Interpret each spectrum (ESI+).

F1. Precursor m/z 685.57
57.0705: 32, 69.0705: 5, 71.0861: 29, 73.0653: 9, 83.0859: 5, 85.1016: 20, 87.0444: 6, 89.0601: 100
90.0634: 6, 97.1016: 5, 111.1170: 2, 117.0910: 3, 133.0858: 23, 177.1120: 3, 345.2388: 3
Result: By mass alone: 89.0601 C4H9O2+, 71.0861 C5H11+, 57.0705 C4H9+. Commonly read as 89.0601 (polyethylene glycol unit), though other structures fit. Retention time: 518 s.

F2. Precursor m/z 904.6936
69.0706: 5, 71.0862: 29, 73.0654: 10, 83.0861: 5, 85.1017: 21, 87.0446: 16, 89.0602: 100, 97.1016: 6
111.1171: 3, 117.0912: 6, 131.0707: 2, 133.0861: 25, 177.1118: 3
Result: By mass alone: 133.0861 C6H13O3+, 89.0602 C4H9O2+, 71.0862 C5H11+. Commonly read as 133.0861 (polyethylene glycol unit), 89.0602 (polyethylene glycol unit), though other structures fit. Retention time: 514 s.

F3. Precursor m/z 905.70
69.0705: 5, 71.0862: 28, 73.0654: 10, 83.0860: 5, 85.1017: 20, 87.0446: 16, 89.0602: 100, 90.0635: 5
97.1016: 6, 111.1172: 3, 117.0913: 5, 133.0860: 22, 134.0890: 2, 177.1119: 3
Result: [M+NH4]+ of C46H94O15; a weak lead is CCCCCCCCCCCCCCCCCCOCCOCCOCCOCCOCCOCCOCCOCCOCCOCCOCCOCCOCCOCCO or something close to it. What was isolated is the M+1 isotope of that ion. (p = 0.50). Retention time: 515 s.

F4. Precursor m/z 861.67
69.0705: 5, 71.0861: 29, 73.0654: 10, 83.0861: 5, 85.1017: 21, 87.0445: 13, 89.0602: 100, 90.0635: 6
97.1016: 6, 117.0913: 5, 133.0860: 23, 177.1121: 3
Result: Likely formula C44H90O14 ([M+NH4]+, ion C44H94NO14+). What was isolated is the M+1 isotope of that ion. (p = 0.82). Retention time: 515 s.

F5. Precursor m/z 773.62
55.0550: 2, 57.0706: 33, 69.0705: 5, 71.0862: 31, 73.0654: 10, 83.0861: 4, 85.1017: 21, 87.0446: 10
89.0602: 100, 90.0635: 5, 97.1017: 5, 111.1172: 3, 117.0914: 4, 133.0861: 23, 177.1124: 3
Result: Likely formula C40H82O12 ([M+NH4]+, ion C40H86NO12+). What was isolated is the M+1 isotope of that ion. (p = 0.76). Retention time: 517 s.

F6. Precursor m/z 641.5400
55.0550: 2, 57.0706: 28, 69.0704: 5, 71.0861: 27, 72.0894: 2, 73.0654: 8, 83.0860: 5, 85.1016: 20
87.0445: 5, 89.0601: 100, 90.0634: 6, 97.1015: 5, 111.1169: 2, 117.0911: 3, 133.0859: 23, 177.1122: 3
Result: [M+NH4]+ of C34H70O9; a weak lead is CCCCCCCCCCCCCCCCCCOCCOCCOCCOCCOCCOCCOCCOCCO or something close to it. Class: Organooxygen compounds. What was isolated is the M+1 isotope of that ion. (p = 0.54). Retention time: 519 s.

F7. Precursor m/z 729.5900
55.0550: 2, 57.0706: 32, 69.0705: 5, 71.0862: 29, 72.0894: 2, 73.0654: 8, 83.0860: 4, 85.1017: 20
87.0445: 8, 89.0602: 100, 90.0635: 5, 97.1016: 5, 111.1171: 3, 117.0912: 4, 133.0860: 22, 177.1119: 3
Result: [M+NH4]+ of C38H78O11; a weak lead is CCCCCCCCCCCCCCCCCCOCCOCCOCCOCCOCCOCCOCCOCCOCCOCCO or something close to it. Class: Organooxygen compounds. What was isolated is the M+1 isotope of that ion. (p = 0.55). Retention time: 518 s.

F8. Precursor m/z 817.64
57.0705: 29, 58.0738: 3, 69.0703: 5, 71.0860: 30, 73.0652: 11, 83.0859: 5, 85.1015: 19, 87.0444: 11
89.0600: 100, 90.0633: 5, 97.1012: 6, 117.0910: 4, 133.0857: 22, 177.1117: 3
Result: Likely formula C42H86O13 ([M+NH4]+, ion C42H90NO13+). What was isolated is the M+1 isotope of that ion. (p = 0.72). Retention time: 516 s.

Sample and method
Organism: Euphorbiaceae
Instrument: Q-Exactive Plus
Preparation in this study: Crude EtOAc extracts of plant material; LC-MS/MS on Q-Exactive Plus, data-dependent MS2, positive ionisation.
Extract: ethyl acetate
Method: Q-Exactive Plus, ddMS2, positive mode
Setting: New Caledonia
Material: plant crude extract
Study: New Caledonian Euphorbiaceae part2
